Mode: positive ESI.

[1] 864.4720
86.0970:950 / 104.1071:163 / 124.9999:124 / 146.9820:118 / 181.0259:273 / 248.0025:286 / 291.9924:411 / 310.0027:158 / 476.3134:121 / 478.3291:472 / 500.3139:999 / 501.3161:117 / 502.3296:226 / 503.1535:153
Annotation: Low-mass fragments fit 104.1071 C5H14NO+, 86.0970 C5H12N+. Possible markers: 104.1071 (choline). No formula scored well. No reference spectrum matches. RT = 3766 s

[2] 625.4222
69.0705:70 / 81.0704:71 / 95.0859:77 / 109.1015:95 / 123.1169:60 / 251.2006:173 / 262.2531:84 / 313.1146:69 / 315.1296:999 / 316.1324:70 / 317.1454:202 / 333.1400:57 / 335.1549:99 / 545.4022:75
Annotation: Composition C37H62KO5+; not identified further. Another ion of the same compound would help confirm this. Some main peaks are unassigned, so the spectrum may be mixed. RT = 3757 s

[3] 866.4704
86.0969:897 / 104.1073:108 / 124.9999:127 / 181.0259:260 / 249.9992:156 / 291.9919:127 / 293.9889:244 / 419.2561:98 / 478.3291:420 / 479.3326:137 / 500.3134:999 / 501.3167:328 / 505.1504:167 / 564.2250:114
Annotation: Low-mass fragments fit 104.1073 C5H14NO+, 86.0969 C5H12N+. No formula scored well. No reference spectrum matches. RT = 3817 s

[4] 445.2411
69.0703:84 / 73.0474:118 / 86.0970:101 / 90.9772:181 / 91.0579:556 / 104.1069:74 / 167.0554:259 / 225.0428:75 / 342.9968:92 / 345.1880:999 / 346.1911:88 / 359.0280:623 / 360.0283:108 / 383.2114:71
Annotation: Low-mass fragments fit 104.1069 C5H14NO+, 86.0970 C5H12N+, 69.0703 C5H9+. No formula scored well. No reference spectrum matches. RT = 3800 s

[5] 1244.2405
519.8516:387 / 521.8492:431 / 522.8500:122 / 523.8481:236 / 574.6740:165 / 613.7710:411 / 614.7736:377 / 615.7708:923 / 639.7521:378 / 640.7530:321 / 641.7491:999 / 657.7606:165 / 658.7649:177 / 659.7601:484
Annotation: No formula scored well. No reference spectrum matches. RT = 3750 s

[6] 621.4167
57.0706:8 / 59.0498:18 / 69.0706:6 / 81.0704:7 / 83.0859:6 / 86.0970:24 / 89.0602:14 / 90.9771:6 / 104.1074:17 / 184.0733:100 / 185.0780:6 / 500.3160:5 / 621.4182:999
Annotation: Low-mass fragments fit 104.1074 C5H14NO+, 86.0970 C5H12N+, 59.0498 C3H7O+. Possible markers: 104.1074 (choline). No formula scored well. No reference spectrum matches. RT = 3852 s

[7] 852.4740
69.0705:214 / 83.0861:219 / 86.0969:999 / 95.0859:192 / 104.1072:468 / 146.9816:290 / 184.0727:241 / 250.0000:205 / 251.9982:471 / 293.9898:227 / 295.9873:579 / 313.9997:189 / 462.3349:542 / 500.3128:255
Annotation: Low-mass fragments fit 104.1072 C5H14NO+, 86.0969 C5H12N+, 83.0861 C6H11+. Possible markers: 104.1072 (choline). No formula scored well. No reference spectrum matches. RT = 3794 s

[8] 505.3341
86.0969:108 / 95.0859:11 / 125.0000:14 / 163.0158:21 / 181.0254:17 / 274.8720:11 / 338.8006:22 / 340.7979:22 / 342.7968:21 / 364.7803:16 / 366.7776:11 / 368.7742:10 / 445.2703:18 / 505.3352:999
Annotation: Low-mass fragments fit 95.0859 C7H11+, 86.0969 C5H12N+. No formula scored well. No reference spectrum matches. RT = 3761 s

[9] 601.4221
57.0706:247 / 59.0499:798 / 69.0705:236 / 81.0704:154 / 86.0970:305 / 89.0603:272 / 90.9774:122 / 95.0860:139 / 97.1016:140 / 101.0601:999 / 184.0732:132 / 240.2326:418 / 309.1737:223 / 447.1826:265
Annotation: Low-mass fragments fit 101.0601 C5H9O2+, 89.0603 C4H9O2+, 86.0970 C5H12N+. Possible markers: 89.0603 (polyethylene glycol unit). No formula scored well. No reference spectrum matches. RT = 3764 s

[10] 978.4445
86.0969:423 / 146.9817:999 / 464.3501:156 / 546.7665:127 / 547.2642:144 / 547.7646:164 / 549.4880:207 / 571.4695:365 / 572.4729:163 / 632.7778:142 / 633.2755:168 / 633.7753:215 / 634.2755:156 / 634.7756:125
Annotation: Low-mass fragments fit 86.0969 C5H12N+. No formula scored well. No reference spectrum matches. RT = 3851 s

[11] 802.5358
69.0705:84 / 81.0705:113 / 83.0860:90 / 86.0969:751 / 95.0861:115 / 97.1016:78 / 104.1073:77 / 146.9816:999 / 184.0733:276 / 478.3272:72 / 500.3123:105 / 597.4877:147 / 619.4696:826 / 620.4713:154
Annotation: Ion formula probably C44H78NNaO8P+. (p = 0.78). RT = 3794 s

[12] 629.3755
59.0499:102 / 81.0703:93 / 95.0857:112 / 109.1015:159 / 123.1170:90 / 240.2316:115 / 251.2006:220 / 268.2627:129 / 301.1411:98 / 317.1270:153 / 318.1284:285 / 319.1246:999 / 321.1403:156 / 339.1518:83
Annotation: Low-mass fragments fit 109.1015 C8H13+, 95.0857 C7H11+, 81.0703 C6H9+. No formula scored well. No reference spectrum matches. RT = 3799 s

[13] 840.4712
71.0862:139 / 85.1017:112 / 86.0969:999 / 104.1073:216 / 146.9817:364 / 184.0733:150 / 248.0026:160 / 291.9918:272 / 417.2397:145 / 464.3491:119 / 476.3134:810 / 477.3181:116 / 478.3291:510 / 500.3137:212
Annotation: Low-mass fragments fit 104.1073 C5H14NO+, 86.0969 C5H12N+, 71.0862 C5H11+. Possible markers: 104.1073 (choline). No formula scored well. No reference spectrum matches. RT = 3837 s

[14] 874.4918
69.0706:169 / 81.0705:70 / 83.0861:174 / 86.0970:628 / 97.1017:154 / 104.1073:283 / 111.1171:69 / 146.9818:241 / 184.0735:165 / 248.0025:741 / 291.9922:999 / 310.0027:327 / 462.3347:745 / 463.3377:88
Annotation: Low-mass fragments fit 104.1073 C5H14NO+, 86.0970 C5H12N+, 83.0861 C6H11+. Possible markers: 104.1073 (choline). No formula scored well. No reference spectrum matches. RT = 3835 s

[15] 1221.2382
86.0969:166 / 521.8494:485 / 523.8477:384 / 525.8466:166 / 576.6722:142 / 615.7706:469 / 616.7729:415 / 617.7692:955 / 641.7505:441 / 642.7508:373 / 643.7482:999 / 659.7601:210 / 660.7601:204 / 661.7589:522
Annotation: Low-mass fragments fit 86.0969 C5H12N+. No formula scored well. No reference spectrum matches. RT = 3781 s

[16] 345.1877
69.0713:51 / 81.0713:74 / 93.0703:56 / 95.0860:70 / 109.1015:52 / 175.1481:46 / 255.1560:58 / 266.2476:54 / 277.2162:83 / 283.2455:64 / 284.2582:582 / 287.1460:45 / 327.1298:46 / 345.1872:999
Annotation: Low-mass fragments fit 109.1015 C8H13+, 95.0860 C7H11+, 93.0703 C7H9+. No formula scored well. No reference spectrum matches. RT = 3819 s

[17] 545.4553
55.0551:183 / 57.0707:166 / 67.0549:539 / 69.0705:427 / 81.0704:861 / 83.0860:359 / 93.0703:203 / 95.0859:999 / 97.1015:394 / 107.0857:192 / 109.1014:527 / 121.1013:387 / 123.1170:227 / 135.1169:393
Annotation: Ion formula probably C35H61O4+. (p = 0.70). RT = 3775 s

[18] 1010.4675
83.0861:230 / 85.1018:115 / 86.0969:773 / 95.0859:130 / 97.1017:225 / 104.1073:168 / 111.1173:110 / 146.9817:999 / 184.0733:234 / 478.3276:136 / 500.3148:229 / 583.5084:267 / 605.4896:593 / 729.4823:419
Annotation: Low-mass fragments fit 97.1017 C7H13+, 86.0969 C5H12N+, 83.0861 C6H11+. No formula scored well. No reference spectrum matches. RT = 3838 s

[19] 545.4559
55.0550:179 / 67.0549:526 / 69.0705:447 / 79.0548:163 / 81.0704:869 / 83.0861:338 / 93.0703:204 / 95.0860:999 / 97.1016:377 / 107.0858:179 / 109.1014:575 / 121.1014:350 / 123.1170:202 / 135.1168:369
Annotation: Ion formula probably C35H61O4+. (p = 0.70). RT = 3812 s

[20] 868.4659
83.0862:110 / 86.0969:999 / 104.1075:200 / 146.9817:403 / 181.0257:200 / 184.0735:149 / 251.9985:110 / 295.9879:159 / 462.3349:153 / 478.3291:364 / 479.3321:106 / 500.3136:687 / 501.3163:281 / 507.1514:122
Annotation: Low-mass fragments fit 104.1075 C5H14NO+, 86.0969 C5H12N+, 83.0862 C6H11+. Possible markers: 104.1075 (choline). No formula scored well. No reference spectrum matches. RT = 3843 s

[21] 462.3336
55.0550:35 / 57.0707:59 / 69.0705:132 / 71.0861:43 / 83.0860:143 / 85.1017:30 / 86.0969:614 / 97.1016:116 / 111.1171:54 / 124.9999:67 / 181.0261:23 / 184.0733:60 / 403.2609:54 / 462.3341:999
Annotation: Low-mass fragments fit 86.0969 C5H12N+, 83.0860 C6H11+, 69.0705 C5H9+. Formula candidates: C24H49NO5P+ (score 0.30, explains 85%). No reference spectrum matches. RT = 3749 s

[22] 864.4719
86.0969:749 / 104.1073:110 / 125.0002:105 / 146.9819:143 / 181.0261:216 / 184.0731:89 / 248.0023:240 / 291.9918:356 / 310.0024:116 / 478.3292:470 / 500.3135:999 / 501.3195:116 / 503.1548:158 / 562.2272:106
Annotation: Low-mass fragments fit 104.1073 C5H14NO+, 86.0969 C5H12N+. No formula scored well. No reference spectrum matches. RT = 3809 s

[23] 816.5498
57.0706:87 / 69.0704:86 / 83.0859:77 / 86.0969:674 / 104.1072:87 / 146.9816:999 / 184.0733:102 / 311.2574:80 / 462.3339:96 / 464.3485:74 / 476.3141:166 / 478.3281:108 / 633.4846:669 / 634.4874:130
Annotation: C45H80NNaO8P+; most likely C45H80NO8P as [M+Na]+. No structure assigned. Class: Glycerophospholipids. A better scan would help confirm this. (p = 0.80). RT = 3857 s

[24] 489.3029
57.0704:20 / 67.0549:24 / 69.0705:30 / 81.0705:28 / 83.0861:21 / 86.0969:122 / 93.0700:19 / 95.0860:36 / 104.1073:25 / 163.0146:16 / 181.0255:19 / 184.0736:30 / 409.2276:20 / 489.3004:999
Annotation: Low-mass fragments fit 95.0860 C7H11+, 86.0969 C5H12N+, 69.0705 C5H9+. No formula scored well. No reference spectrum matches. RT = 3855 s

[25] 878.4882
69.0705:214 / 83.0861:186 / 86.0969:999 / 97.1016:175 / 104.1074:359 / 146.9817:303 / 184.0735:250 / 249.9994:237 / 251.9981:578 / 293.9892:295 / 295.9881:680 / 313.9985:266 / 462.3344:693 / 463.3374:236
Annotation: Low-mass fragments fit 104.1074 C5H14NO+, 86.0969 C5H12N+, 69.0705 C5H9+. Possible markers: 104.1074 (choline). No formula scored well. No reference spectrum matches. RT = 3841 s

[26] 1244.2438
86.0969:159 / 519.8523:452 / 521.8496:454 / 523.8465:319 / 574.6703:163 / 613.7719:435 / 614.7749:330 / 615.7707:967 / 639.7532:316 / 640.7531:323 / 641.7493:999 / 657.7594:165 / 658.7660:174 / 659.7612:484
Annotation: Low-mass fragments fit 86.0969 C5H12N+. No formula scored well. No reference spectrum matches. RT = 3805 s

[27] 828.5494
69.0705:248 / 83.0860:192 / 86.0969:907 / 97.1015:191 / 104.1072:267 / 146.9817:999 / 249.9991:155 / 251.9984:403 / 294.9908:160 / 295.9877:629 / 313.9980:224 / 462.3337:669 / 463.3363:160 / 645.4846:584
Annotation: Probably PC 38:6, C46H80NO8P, as [M+Na]+. (p = 0.79). RT = 3781 s

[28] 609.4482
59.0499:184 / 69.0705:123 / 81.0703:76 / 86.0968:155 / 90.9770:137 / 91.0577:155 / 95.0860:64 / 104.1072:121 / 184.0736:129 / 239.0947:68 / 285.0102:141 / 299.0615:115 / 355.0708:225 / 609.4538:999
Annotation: Low-mass fragments fit 104.1072 C5H14NO+, 86.0968 C5H12N+, 69.0705 C5H9+. Possible markers: 104.1072 (choline). No formula scored well. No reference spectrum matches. RT = 3781 s

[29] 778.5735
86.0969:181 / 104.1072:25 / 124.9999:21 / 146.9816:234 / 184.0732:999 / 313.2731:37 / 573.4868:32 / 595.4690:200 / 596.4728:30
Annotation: Ion formula probably C45H81NO7P+. RT = 3857 s

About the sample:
Sample origin: Bathymodiolus childressi
Instrument: Q Exactive
Preparation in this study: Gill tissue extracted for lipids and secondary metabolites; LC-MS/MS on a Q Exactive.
Material: gill tissue
Data set: Bathymodiolus comp
Tags: metabolomics
